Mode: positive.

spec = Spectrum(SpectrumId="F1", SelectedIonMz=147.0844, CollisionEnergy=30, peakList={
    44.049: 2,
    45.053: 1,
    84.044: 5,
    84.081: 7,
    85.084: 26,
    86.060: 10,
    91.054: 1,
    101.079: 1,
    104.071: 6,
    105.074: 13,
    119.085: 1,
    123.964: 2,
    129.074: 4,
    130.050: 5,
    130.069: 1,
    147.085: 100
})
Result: Composition C6H12NO3+; not identified further. What was isolated is the M+1 isotope of that ion.

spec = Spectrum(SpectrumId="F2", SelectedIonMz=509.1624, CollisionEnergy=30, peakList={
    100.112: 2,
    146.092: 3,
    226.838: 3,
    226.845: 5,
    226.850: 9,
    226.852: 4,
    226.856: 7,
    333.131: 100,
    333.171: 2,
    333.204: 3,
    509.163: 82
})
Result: Ion formula probably C22H30NaO12+. (p = 0.89).
Fragment ions: 333.131 C16H22NaO6+ | 509.163 precursor

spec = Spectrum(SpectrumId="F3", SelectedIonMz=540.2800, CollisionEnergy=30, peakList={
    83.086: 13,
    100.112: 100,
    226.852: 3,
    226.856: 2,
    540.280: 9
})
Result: Ranked ion formulas (unconfirmed): C27H42NO10+ 0.67. By mass alone: 100.112 C6H14N+, 83.086 C6H11+.
